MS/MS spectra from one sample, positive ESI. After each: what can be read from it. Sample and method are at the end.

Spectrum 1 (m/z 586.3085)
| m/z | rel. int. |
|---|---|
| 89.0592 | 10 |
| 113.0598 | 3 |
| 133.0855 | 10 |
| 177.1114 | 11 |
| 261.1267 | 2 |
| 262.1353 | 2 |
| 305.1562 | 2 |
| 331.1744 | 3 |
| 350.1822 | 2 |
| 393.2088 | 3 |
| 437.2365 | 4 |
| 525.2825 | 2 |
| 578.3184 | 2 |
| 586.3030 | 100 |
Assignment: Fragments with one fitting formula: 133.0855 C6H13O3+, 113.0598 C6H9O2+, 89.0592 C4H9O2+. Elutes at 3.8 min.

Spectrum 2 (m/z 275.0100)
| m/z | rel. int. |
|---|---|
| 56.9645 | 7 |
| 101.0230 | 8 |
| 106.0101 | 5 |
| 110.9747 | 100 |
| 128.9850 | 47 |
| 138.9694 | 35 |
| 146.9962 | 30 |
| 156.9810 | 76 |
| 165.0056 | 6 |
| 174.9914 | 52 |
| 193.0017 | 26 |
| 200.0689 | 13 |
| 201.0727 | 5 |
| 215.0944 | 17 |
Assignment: Likely metal adduct ion. Confidence 0.84. Elutes at 0.3 min.

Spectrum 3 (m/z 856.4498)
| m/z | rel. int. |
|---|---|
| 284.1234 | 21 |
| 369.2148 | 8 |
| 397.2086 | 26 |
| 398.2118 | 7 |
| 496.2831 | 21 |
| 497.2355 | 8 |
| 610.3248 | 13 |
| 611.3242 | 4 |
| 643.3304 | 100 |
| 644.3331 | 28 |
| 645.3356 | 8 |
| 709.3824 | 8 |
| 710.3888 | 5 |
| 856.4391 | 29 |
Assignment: Likely formula C37H61N9O14 ([M+H]+, ion C37H62N9O14+). Confidence 0.84. Elutes at 3.1 min.
Annotated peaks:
  m/z 397.2086 C19H25N8O2+
  m/z 710.3888 C29H56N7O13+
  m/z 856.4391 C37H62N9O14+ (precursor)
Possible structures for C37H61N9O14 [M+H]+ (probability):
  7% CCC(C)C(NC(=O)C(CCC(=O)O)NC(=O)CNC(=O)C1CCCN1C(=O)C(NC(=O)C(N)CC(N)=O)C(C)C)C(=O)NC(C(=O)NC(CCC(=O)O)C(=O)O)C(C)C (in silico)
  4% CC(C)CC(NC(=O)C(CCC(=O)O)NC(=O)CNC(=O)C1CCCN1C(=O)C(NC(=O)C(N)CC(N)=O)C(C)C)C(=O)NC(C(=O)NC(CCC(=O)O)C(=O)O)C(C)C (in silico)
  89% something else

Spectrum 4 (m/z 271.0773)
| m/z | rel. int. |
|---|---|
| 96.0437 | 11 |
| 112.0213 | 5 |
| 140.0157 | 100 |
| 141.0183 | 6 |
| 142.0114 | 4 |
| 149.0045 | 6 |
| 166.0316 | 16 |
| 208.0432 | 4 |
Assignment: [M+H]+ of C11H14N2O4S, probably 3-(Cystein-S-yl)paracetamol, CC(=O)Nc1ccc(O)c(SCC(N)C(=O)O)c1. Likely class: Carboxylic acids and derivatives. Confidence 0.75. Elutes at 0.5 min.
Annotated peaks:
  m/z 96.0437 C5H6NO+
  m/z 112.0213 C5H6NS+
  m/z 140.0157 C6H6NOS+
  m/z 149.0045 C8H5OS+
  m/z 166.0316 C8H8NOS+
Possible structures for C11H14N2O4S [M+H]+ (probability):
  75% 3-(Cystein-S-yl)paracetamol, CC(=O)Nc1ccc(O)c(SCC(N)C(=O)O)c1
  25% something else

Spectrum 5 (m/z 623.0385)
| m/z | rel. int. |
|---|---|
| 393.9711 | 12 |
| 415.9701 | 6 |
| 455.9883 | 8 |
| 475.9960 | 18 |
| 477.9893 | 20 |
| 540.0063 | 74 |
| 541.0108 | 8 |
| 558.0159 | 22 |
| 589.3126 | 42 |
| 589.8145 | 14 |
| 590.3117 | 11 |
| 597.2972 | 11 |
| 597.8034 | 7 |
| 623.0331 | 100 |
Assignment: Likely inorganic or metal-containing ion. A better scan would help confirm this. Confidence 0.78. Elutes at 3.8 min.

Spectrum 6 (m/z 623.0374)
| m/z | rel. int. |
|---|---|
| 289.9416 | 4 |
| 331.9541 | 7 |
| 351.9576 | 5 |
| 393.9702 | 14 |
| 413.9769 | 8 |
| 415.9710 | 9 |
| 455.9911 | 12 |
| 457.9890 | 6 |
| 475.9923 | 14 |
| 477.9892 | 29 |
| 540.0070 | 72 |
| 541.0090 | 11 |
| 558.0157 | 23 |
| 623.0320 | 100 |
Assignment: Likely inorganic or metal-containing ion. A better scan would help confirm this. Confidence 0.78. Elutes at 2.7 min.

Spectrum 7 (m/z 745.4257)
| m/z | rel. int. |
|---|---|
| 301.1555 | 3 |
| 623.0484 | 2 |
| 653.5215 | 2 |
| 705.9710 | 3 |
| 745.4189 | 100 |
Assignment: Tentative composition C32H66NaO17+. This ion alone may not settle the call. Elutes at 3.6 min.

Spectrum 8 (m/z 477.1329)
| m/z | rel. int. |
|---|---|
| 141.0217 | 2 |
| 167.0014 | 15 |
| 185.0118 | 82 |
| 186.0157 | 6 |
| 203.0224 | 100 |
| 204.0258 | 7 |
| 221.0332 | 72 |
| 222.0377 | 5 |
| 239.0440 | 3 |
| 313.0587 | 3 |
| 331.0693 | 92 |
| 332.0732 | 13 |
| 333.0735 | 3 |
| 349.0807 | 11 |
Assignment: Likely metal adduct ion. Confidence 0.73. Elutes at 0.8 min.

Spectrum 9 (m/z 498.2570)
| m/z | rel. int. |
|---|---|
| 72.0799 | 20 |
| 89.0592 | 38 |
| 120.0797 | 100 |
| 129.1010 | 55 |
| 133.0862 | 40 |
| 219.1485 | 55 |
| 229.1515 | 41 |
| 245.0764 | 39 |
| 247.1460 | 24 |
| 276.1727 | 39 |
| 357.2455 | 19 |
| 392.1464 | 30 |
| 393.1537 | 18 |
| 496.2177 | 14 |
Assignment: Fragments with one fitting formula: 133.0862 C6H13O3+, 120.0797 C8H10N+, 89.0592 C4H9O2+, 72.0799 C4H10N+. Elutes at 3.6 min.

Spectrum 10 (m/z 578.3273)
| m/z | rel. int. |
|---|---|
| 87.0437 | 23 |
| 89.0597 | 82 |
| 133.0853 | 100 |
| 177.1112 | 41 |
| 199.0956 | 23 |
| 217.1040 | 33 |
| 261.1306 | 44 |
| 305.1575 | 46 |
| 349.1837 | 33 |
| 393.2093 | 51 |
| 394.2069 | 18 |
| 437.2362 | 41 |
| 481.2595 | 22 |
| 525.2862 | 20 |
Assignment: Fragments with one fitting formula: 133.0853 C6H13O3+, 89.0597 C4H9O2+, 87.0437 C4H7O2+. Elutes at 3.8 min.

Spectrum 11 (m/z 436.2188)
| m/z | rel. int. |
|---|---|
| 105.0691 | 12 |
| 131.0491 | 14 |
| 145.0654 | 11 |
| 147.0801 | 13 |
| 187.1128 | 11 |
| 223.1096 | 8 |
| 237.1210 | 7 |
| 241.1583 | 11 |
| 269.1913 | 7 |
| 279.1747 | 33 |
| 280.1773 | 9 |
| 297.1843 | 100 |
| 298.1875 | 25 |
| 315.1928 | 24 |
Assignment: Tentative composition C23H34NO5S+. Confidence 0.69. Elutes at 3.8 min.
Annotated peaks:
  m/z 105.0691 C8H9+
  m/z 131.0491 C9H7O+
  m/z 147.0801 C10H11O+
  m/z 241.1583 C17H21O+
  m/z 269.1913 C16H29OS+
  m/z 297.1843 C20H25O2+
  m/z 315.1928 C20H27O3+

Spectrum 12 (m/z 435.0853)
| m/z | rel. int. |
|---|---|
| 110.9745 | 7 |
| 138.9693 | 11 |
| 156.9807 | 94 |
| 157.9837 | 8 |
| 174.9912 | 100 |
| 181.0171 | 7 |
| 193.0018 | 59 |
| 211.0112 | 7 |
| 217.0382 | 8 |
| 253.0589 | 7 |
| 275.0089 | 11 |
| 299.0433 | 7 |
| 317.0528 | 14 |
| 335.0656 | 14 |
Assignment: Likely metal adduct ion. Confidence 0.69. Elutes at 0.3 min.

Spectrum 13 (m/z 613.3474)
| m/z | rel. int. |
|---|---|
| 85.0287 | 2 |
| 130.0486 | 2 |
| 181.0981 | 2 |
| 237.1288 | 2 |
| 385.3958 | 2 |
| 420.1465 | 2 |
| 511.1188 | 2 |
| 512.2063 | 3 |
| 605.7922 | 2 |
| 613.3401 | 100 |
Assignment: Tentative composition C26H54NaO14+. This ion alone may not settle the call. Elutes at 3.4 min.

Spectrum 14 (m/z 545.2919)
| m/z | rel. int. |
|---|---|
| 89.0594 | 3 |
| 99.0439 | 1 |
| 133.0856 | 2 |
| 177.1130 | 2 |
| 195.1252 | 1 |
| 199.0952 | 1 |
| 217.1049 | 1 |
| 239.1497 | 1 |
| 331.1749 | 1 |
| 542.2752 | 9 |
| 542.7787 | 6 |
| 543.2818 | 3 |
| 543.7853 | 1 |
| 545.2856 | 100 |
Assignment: Fragments with one fitting formula: 133.0856 C6H13O3+, 99.0439 C5H7O2+, 89.0594 C4H9O2+. Elutes at 3.7 min.

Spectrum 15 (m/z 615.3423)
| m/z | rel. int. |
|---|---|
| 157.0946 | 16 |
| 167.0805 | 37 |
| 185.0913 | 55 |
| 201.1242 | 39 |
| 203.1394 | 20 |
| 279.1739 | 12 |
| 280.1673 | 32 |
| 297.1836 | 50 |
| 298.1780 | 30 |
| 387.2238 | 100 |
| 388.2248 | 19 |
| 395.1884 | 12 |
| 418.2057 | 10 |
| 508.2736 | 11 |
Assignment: Tentative composition C27H47N6O10+. A better scan would help confirm this. Confidence 0.76. Elutes at 3.3 min.
Annotated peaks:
  m/z 167.0805 C8H11N2O2+
  m/z 185.0913 C8H13N2O3+
  m/z 279.1739 C20H23O+
  m/z 297.1836 C20H25O2+
  m/z 298.1780 C19H24NO2+
  m/z 418.2057 C19H32NO9+
  m/z 508.2736 C24H38N5O7+

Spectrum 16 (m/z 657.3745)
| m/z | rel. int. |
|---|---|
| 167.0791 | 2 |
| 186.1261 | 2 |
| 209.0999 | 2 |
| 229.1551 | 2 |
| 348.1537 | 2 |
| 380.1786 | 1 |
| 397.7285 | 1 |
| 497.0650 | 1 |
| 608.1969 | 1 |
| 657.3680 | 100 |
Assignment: Tentative composition C28H58NaO15+. This ion alone may not settle the call. Elutes at 3.5 min.

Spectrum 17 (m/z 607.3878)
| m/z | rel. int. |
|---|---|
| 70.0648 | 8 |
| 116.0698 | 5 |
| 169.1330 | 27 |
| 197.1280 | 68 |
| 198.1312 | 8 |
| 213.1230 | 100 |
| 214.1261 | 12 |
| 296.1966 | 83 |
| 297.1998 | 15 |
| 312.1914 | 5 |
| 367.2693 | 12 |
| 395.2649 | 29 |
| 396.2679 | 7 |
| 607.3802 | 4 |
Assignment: [M+H]+ of C30H50N6O7; a weak lead is CC(C)C(NC(=O)C1CCCN1)C(=O)NC(C(=O)NC(C(=O)N1CCCC1C(=O)N1CCCC1C(=O)O)C(C)C)C(C)C or something close to it. Likely class: Polypeptides. Confidence 0.65. Elutes at 3.1 min.
Annotated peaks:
  m/z 70.0648 C4H8N+
  m/z 116.0698 C5H10NO2+
  m/z 169.1330 C9H17N2O+
  m/z 197.1280 C10H17N2O2+
  m/z 213.1230 C10H17N2O3+
  m/z 296.1966 C15H26N3O3+
  m/z 312.1914 C15H26N3O4+
  m/z 607.3802 C30H51N6O7+ (precursor)
Possible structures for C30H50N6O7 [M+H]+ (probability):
  65% CC(C)C(NC(=O)C1CCCN1)C(=O)NC(C(=O)NC(C(=O)N1CCCC1C(=O)N1CCCC1C(=O)O)C(C)C)C(C)C
  4% CC(C)C(N)C(=O)N1CCCC1C(=O)NC(C(=O)NC(C(=O)N1CCCC1C(=O)N1CCCC1C(=O)O)C(C)C)C(C)C (in silico)
  31% something else

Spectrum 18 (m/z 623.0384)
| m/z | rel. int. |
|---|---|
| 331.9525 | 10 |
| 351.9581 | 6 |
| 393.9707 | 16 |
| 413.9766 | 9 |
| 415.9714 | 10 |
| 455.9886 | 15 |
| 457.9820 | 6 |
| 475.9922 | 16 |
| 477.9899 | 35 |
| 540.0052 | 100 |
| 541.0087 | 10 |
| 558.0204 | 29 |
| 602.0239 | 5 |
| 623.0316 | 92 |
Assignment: Likely inorganic or metal-containing ion. A better scan would help confirm this. Confidence 0.78. Elutes at 1.7 min.

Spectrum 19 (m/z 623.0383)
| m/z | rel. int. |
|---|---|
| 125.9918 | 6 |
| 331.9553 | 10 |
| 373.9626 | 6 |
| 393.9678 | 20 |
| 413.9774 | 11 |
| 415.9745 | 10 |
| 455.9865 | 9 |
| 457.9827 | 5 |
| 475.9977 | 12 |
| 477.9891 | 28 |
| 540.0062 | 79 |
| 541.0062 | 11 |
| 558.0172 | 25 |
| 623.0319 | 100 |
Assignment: Likely inorganic or metal-containing ion. A better scan would help confirm this. Confidence 0.78. Elutes at 1.2 min.

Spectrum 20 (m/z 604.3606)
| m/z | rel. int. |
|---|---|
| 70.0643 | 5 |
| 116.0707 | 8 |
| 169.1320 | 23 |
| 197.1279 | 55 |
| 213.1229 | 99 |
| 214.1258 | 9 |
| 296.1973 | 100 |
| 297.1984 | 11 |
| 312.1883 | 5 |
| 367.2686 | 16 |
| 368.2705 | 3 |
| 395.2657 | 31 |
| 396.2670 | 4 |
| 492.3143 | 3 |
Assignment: Fragments with one fitting formula: 116.0707 C5H10NO2+, 70.0643 C4H8N+. Elutes at 3.3 min.

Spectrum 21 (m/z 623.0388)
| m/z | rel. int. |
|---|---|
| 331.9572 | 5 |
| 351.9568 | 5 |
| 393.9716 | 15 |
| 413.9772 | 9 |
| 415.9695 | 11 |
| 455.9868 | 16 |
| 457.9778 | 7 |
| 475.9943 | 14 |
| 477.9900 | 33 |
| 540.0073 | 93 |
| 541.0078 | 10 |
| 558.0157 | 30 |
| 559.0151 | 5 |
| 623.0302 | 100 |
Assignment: Likely inorganic or metal-containing ion. A better scan would help confirm this. Confidence 0.78. Elutes at 3.3 min.

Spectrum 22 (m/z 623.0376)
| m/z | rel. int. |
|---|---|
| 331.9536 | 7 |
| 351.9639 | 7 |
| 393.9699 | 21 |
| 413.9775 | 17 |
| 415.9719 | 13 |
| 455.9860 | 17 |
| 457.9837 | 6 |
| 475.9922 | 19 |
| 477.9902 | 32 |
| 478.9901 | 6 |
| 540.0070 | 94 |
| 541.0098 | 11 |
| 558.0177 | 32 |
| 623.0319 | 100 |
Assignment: Likely inorganic or metal-containing ion. A better scan would help confirm this. Confidence 0.78. Elutes at 0.0 min.

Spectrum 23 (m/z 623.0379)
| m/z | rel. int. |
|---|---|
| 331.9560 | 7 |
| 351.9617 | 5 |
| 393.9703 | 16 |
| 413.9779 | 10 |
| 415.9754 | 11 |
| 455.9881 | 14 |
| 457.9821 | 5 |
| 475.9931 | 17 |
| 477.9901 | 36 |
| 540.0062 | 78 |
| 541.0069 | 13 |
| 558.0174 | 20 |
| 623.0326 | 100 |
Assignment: Likely inorganic or metal-containing ion. A better scan would help confirm this. Confidence 0.78. Elutes at 0.6 min.

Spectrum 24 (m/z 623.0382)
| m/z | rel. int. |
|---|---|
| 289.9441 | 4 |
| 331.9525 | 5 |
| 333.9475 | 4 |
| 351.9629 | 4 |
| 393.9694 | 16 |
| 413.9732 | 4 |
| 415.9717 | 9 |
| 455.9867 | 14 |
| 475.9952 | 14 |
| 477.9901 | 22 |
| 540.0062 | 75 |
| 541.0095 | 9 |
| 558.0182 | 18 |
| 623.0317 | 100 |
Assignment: Likely inorganic or metal-containing ion. A better scan would help confirm this. Confidence 0.78. Elutes at 2.2 min.

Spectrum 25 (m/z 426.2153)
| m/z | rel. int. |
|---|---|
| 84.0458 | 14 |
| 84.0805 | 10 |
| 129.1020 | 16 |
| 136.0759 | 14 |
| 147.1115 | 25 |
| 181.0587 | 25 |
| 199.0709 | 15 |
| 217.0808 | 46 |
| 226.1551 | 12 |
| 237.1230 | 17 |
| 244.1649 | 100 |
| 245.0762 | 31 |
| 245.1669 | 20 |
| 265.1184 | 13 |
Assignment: Fragments with one fitting formula: 147.1115 C6H15N2O2+, 136.0759 C8H10NO+, 129.1020 C6H13N2O+, 84.0805 C5H10N+. Elutes at 2.5 min.

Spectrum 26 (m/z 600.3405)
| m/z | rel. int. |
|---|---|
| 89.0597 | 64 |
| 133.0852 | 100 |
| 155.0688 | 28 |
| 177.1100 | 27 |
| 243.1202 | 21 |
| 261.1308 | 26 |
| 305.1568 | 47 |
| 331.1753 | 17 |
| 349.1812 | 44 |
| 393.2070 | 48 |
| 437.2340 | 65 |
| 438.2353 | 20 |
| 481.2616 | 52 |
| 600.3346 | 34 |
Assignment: Fragments with one fitting formula: 89.0597 C4H9O2+. Elutes at 3.8 min.

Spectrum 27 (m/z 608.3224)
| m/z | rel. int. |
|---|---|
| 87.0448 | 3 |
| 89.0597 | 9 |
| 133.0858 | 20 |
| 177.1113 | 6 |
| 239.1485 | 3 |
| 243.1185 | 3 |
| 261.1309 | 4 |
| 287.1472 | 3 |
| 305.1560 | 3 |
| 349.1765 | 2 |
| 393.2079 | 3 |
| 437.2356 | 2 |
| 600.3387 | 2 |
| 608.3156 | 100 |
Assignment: Fragments with one fitting formula: 133.0858 C6H13O3+, 89.0597 C4H9O2+. Elutes at 3.8 min.

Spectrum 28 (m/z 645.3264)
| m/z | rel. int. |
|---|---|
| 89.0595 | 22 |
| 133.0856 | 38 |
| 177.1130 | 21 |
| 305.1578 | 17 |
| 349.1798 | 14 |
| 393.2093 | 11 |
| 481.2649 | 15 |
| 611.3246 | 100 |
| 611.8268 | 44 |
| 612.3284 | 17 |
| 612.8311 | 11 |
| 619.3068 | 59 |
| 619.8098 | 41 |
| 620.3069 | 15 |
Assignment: Fragments with one fitting formula: 133.0856 C6H13O3+, 89.0595 C4H9O2+. Elutes at 3.8 min.

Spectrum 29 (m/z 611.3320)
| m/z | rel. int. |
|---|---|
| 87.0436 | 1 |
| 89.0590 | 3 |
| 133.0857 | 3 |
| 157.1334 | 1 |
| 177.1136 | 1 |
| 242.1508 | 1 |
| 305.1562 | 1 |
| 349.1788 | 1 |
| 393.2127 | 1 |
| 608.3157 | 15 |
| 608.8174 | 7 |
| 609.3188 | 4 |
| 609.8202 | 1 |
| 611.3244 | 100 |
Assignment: Fragments with one fitting formula: 157.1334 C8H17N2O+, 133.0857 C6H13O3+, 89.0590 C4H9O2+. Elutes at 3.8 min.

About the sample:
Source: Homo sapiens
Mass spectrometer: maXis
Preparation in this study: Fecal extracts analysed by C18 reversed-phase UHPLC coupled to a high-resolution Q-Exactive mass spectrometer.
Material: feces
Clinical group: Crohn's disease
Study: IBD Severity Part 2 Human Samples
Repository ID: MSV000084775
